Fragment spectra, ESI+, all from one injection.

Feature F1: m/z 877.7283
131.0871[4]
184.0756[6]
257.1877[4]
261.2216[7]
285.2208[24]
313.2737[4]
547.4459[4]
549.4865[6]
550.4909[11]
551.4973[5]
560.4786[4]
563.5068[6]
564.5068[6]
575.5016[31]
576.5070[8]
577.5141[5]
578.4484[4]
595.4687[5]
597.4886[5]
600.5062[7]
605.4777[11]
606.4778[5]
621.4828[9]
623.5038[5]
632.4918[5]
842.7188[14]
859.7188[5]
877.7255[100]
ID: Best ion formula, uncertain: C57H97O6+.

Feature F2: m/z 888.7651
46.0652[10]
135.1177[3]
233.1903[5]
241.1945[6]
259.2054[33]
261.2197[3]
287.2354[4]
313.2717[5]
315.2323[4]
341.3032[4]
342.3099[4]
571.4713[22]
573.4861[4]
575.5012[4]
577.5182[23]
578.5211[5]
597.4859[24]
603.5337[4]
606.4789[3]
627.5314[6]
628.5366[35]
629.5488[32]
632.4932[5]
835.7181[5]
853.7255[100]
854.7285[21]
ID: Best ion formula, uncertain: C55H102NO7+.
Assigned peaks: 853.7255 C55H97O6+ loss of H2O + NH3 | 835.7181 C55H95O5+ loss of 2 H2O + NH3 | 629.5488 C41H73O4+ | 627.5314 C41H71O4+ | 577.5182 C37H69O4+ | 571.4713 C37H63O4+ | 287.2354 C20H31O+ | 259.2054 C18H27O+ | 241.1945 C18H25+ | 233.1903 C16H25O+

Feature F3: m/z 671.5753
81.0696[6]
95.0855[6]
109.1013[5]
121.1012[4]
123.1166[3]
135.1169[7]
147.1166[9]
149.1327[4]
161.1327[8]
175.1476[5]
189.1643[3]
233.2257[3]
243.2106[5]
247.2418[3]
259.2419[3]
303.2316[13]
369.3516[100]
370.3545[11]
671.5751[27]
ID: A weak lead: CE 18:2, C45H76O2, [M+Na]+. This spectrum alone may not be enough to confirm it.
Assigned peaks: 671.5751 C45H76NaO2+ (precursor) | 369.3516 C27H45+ | 303.2316 C20H31O2+ | 243.2106 C18H27+ | 175.1476 C13H19+ | 161.1327 C12H17+ | 149.1327 C11H17+ | 147.1166 C11H15+ | 135.1169 C10H15+ | 109.1013 C8H13+ | 95.0855 C7H11+ | 81.0696 C6H9+

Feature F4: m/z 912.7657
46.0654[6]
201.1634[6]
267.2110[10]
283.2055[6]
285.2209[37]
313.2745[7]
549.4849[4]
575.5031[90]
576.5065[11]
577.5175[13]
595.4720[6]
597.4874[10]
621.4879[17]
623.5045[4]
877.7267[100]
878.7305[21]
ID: Best ion formula, uncertain: C57H102NO7+.
Assigned peaks: 877.7267 C57H97O6+ loss of H2O + NH3 | 623.5045 C41H67O4+ | 597.4874 C39H65O4+ | 595.4720 C39H63O4+ | 577.5175 C37H69O4+ | 575.5031 C37H67O4+ | 549.4849 C35H65O4+ | 313.2745 C19H37O3+ | 285.2209 C20H29O+ | 283.2055 C20H27O+ | 267.2110 C20H27+ | 201.1634 C15H21+

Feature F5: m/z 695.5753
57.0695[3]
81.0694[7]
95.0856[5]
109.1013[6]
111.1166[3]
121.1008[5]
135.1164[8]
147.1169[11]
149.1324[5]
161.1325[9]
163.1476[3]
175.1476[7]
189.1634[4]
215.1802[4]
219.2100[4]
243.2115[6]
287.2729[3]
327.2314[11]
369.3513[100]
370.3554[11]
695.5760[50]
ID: Fragments with one fitting formula: 161.1325 C12H17+, 149.1324 C11H17+, 147.1169 C11H15+, 135.1164 C10H15+, 109.1013 C8H13+, 81.0694 C6H9+. Ranked ion formulas (unconfirmed): C49H75O2+ (score 0.22, explains 91%). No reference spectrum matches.

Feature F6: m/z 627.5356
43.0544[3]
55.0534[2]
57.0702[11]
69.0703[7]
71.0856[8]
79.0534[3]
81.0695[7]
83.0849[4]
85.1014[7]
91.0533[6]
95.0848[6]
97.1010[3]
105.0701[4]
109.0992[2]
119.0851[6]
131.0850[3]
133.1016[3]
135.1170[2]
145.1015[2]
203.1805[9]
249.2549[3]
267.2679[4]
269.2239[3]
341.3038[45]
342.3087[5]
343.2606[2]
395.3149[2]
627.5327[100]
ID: Best ion formula, uncertain: C41H71O4+.
Assigned peaks: 627.5327 C41H71O4+ (precursor) | 395.3149 C24H43O4+ | 341.3038 C21H41O3+ | 267.2679 C18H35O+ | 145.1015 C11H13+ | 135.1170 C10H15+ | 133.1016 C10H13+ | 131.0850 C10H11+ | 119.0851 C9H11+ | 105.0701 C8H9+ | 97.1010 C7H13+ | 95.0848 C7H11+ | 91.0533 C7H7+ | 85.1014 C6H13+ | 83.0849 C6H11+ | 81.0695 C6H9+ | 79.0534 C6H7+ | 71.0856 C5H11+ | 69.0703 C5H9+ | 57.0702 C4H9+ | 55.0534 C4H7+ | 43.0544 C3H7+

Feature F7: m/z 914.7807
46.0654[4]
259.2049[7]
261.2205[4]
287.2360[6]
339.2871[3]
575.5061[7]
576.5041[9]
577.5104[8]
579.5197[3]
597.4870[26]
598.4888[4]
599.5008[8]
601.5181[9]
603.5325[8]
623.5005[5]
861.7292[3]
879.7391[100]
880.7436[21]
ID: Best ion formula, uncertain: C57H104NO7+.
Assigned peaks: 879.7391 C57H99O6+ loss of H2O + NH3 | 603.5325 C39H71O4+ | 601.5181 C39H69O4+ | 599.5008 C39H67O4+ | 597.4870 C39H65O4+ | 287.2360 C20H31O+ | 259.2049 C18H27O+

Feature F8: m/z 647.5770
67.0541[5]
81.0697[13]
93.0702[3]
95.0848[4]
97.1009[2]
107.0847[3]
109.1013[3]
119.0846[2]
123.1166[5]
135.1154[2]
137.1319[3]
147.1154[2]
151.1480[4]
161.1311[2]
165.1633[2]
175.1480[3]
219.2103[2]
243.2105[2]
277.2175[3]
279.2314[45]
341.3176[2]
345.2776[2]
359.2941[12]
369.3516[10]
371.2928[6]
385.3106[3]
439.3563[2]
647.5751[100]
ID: Best ion formula, uncertain: C45H75O2+. Likely class: Steroids and steroid derivatives.
Assigned peaks: 647.5751 C45H75O2+ (precursor) | 439.3563 C30H47O2+ | 385.3106 C26H41O2+ | 371.2928 C25H39O2+ | 369.3516 C27H45+ | 359.2941 C24H39O2+ | 345.2776 C23H37O2+ | 279.2314 C18H31O2+ | 243.2105 C18H27+ | 219.2103 C16H27+ | 175.1480 C13H19+ | 165.1633 C12H21+ | 151.1480 C11H19+ | 137.1319 C10H17+ | 123.1166 C9H15+ | 119.0846 C9H11+ | 109.1013 C8H13+ | 107.0847 C8H11+ | 97.1009 C7H13+ | 95.0848 C7H11+ | 93.0702 C7H9+ | 81.0697 C6H9+ | 67.0541 C5H7+

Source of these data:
Sample origin: Homo sapiens
Mass spectrometer: 6545 Q-TOF LC/MS
Study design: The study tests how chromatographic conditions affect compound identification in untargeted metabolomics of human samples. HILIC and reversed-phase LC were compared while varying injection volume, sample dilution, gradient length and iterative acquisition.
Sample metadata: dose: 50 uL injection
Dataset: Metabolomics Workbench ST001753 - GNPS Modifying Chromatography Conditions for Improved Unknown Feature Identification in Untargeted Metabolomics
